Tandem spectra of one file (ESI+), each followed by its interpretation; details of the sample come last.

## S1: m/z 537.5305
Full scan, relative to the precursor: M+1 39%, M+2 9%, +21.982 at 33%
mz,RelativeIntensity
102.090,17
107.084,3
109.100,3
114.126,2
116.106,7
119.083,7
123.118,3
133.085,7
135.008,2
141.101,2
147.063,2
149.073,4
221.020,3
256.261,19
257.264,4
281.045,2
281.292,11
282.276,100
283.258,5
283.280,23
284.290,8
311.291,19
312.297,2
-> Tentative composition C34H69N2O2+. Elutes at 1.5 min. Collision energy 41.
Annotated peaks: m/z 102.090 C5H12NO+; m/z 116.106 C6H14NO+; m/z 256.261 C16H34NO+; m/z 281.292 C18H37N2+; m/z 282.276 C18H36NO+; m/z 311.291 C20H39O2+
Possible structures for C34H68N2O2 [M+H]+ (probability): 0.27 N-[2-(hexadecanoylamino)ethyl]hexadecanamide, CCCCCCCCCCCCCCCC(=O)NCCNC(=O)CCCCCCCCCCCCCCC; 0.15 N-[1-(hexadecanoylamino)ethyl]hexadecanamide, CCCCCCCCCCCCCCCC(=O)NC(C)NC(=O)CCCCCCCCCCCCCCC; 0.58 none of these

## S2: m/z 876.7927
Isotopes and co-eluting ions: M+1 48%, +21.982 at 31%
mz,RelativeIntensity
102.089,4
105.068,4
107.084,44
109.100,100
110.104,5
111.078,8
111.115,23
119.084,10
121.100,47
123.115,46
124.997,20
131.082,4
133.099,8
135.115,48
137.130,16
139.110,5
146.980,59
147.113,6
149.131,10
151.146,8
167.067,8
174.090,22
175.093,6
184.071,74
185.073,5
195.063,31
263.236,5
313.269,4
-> Low-mass fragments fit 151.146 C11H19+, 149.131 C11H17+, 123.115 C9H15+, 121.100 C9H13+, 119.084 C9H11+, 109.100 C8H13+, 107.084 C8H11+. Elutes at 1.2 min. Collision energy 68.

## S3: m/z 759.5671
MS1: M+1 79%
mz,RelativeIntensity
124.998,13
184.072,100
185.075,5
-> Probably PC 34:2, C42H80NO8P, as [M+H]+. What was isolated is the M+1 isotope of that ion. Elutes at 1.3 min. Collision energy 58.3.

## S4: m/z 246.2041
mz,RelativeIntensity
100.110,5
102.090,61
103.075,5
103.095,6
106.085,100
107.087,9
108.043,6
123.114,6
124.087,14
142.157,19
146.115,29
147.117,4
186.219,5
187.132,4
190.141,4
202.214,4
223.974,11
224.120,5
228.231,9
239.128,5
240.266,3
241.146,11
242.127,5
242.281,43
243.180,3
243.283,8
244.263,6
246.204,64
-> Ion C13H28NO3+, likely [M+H]+ of C13H27NO3; structure open. A better scan would help confirm this. The spectrum may be mixed. Elutes at 1.4 min. Collision energy 17.
Annotated peaks: m/z 102.090 C5H12NO+ (C8H16O2 lost); m/z 103.075 C5H11O2+ (C8H17NO lost); m/z 106.085 C4H12NO2+ (C9H16O lost); m/z 142.157 C9H20N+ (C4H8O3 lost); m/z 146.115 C7H16NO2+ (C6H12O lost); m/z 246.204 C13H28NO3+ precursor
Possible structures for C13H27NO3 [M+H]+ (probability): 0.16 CC1(C)CC(O)CC(C)(C)N1CCOCCO (in silico); 0.04 CC1(C)CC(OCCO)CC(C)(C)N1CCO; 0.03 CC(C)(O)CON1C(C)(C)CC(O)CC1(C)C; 0.77 none of these

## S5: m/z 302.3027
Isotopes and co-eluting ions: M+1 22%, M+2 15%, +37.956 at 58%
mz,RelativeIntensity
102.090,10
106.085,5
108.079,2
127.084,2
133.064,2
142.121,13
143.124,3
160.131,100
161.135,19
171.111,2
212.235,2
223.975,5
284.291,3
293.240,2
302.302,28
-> Tentative composition C18H40NO2+. A better scan would help confirm this. Elutes at 1.5 min. Collision energy 22.
Annotated peaks: m/z 102.090 C5H12NO+; m/z 106.085 C4H12NO2+ (C14H28 lost); m/z 142.121 C8H16NO+ (C10H24O lost); m/z 160.131 C8H18NO2+ (C10H22 lost); m/z 302.302 C18H40NO2+ precursor

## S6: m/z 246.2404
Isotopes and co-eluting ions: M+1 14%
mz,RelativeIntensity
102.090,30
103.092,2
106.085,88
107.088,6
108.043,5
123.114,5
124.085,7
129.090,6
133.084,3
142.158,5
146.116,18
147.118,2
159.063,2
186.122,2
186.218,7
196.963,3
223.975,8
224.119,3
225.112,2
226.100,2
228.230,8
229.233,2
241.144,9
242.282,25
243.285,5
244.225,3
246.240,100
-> Tentative composition C14H32NO2+. Elutes at 1.4 min. Collision energy 17.
Annotated peaks: m/z 102.090 C5H12NO+ (C9H20O lost); m/z 106.085 C4H12NO2+ (C10H20 lost); m/z 129.090 C7H13O2+ (C7H19N lost); m/z 142.158 C9H20N+ (C5H12O2 lost); m/z 146.116 C7H16NO2+ (C7H16 lost); m/z 228.230 C14H30NO+ (H2O lost); m/z 246.240 C14H32NO2+ precursor
Possible structures for C14H28O2 [M+NH4]+ (probability): 0.30 Myristic acid, CCCCCCCCCCCCCC(=O)O; 0.70 none of these

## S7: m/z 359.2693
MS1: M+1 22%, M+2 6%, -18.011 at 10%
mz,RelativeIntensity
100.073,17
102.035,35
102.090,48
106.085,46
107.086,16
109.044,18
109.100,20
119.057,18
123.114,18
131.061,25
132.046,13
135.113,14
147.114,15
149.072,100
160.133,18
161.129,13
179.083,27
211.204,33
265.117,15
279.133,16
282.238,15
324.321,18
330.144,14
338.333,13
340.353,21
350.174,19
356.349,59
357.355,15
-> Low-mass fragments fit 160.133 C8H18NO2+, 109.100 C8H13+, 106.085 C4H12NO2+. Elutes at 1.4 min. Collision energy 26.

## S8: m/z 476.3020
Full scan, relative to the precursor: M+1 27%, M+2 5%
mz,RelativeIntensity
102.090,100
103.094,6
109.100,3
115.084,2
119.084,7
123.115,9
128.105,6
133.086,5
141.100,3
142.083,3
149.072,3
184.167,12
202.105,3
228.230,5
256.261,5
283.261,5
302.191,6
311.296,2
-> Low-mass fragments fit 133.086 C6H13O3+, 123.115 C9H15+, 119.084 C9H11+. Elutes at 1.3 min. Collision energy 36.

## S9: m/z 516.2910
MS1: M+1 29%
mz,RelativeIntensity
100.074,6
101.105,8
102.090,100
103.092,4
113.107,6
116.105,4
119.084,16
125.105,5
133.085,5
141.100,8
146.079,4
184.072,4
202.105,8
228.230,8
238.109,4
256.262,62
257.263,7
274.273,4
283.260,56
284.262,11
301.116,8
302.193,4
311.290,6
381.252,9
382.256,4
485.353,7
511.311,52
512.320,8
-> Low-mass fragments fit 133.085 C6H13O3+, 119.084 C9H11+, 113.107 C6H13N2+. Elutes at 1.2 min. Collision energy 39.

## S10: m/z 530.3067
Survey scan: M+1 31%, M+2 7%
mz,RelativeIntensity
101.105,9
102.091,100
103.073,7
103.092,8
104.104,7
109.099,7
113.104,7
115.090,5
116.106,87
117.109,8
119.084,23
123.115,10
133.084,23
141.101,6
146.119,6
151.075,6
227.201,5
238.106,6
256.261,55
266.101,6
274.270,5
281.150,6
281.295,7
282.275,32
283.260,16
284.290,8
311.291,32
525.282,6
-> Low-mass fragments fit 151.075 C9H11O2+, 123.115 C9H15+, 119.084 C9H11+. Elutes at 1.2 min. Collision energy 40.

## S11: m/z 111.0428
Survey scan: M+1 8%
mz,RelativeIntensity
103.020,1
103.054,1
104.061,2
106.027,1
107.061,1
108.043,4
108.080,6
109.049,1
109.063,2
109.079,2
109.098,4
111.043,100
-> Not annotated. Elutes at 1.5 min. Collision energy 6.

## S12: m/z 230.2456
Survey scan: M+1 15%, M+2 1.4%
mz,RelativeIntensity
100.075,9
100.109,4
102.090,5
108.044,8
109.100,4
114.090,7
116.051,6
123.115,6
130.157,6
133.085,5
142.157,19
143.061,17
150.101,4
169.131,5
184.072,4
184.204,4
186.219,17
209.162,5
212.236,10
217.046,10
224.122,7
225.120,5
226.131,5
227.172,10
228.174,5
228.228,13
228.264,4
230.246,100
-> Tentative composition C14H32NO+. Elutes at 1.5 min. Collision energy 16.

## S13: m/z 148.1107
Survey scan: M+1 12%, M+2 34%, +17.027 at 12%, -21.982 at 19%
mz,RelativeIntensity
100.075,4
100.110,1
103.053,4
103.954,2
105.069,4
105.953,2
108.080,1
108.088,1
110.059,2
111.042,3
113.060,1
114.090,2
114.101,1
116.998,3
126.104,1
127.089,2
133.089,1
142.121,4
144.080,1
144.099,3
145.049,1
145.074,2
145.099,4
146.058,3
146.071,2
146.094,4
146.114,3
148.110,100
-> Tentative composition C10H14N+. Elutes at 1.3 min. Collision energy 9.

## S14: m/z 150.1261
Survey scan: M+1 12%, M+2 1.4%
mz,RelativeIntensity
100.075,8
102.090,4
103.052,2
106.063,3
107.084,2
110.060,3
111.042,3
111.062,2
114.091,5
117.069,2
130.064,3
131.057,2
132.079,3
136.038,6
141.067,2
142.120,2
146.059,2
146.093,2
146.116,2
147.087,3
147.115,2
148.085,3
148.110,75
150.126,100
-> The ion is C10H16N+. A better scan would help confirm this. Elutes at 1.3 min. Collision energy 10.

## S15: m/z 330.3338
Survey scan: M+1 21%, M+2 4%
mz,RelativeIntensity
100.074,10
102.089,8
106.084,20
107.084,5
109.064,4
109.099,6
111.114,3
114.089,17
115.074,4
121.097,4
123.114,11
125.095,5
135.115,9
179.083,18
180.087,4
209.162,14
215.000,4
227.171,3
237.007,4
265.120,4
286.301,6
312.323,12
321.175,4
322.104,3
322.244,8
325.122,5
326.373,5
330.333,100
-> Tentative composition C20H44NO2+. A better scan would help confirm this. Elutes at 1.4 min. Collision energy 24.

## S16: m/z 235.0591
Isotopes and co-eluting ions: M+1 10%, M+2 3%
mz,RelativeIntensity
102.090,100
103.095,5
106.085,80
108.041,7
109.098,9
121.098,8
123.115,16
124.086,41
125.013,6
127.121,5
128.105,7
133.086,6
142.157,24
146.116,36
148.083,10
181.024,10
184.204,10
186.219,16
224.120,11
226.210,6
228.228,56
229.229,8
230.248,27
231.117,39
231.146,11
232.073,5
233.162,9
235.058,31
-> Low-mass fragments fit 124.086 C6H10N3+, 106.085 C4H12NO2+. Elutes at 1.3 min. Collision energy 16.

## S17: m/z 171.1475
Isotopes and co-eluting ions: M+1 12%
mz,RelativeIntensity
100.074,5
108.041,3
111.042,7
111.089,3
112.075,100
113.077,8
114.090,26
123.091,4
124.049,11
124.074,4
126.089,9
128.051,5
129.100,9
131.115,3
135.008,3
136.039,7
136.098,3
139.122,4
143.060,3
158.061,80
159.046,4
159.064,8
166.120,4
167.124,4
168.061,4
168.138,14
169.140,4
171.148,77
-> Neutral losses: C3H9N to 112.075. Elutes at 1.5 min. Collision energy 11.

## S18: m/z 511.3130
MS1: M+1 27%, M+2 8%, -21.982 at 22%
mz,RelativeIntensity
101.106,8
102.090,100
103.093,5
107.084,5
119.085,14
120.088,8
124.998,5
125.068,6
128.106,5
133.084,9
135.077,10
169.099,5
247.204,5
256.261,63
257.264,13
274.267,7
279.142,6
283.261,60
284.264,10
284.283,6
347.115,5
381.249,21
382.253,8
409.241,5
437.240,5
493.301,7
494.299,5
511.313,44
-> Low-mass fragments fit 119.085 C9H11+, 107.084 C8H11+, 101.106 C5H13N2+. Elutes at 1.2 min. Collision energy 38.

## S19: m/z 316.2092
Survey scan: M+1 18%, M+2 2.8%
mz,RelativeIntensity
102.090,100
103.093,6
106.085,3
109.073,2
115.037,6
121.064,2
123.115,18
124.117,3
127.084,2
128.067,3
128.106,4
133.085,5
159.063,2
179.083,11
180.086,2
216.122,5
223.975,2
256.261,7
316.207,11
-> Ion C16H30NO5+, likely [M+H]+ of C16H29NO5; structure open. Elutes at 1.3 min. Collision energy 23.
Annotated peaks: m/z 102.090 C5H12NO+; m/z 115.037 C5H7O3+; m/z 123.115 C9H15+ (C7H15NO5 lost); m/z 133.085 C6H13O3+ (C10H17NO2 lost); m/z 216.122 C10H18NO4+ (C6H12O lost); m/z 316.207 C16H30NO5+ precursor
Possible structures for C16H29NO5 [M+H]+ (probability): 0.06 COC(=O)CCC(=O)OCCN1C(C)(C)CC(O)CC1(C)C; 0.03 CC1(C)CC(OC(=O)CCCC(=O)O)CC(C)(C)N1CCO (in silico); 0.03 COC(=O)CCC(=O)OC1CC(C)(C)N(CCO)C(C)(C)C1 (in silico); 0.88 none of these

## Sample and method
Source: Homo sapiens
Instrument: Agilent 6550 QTOF
Method: HILIC positive mode
Material: follicular fluid
This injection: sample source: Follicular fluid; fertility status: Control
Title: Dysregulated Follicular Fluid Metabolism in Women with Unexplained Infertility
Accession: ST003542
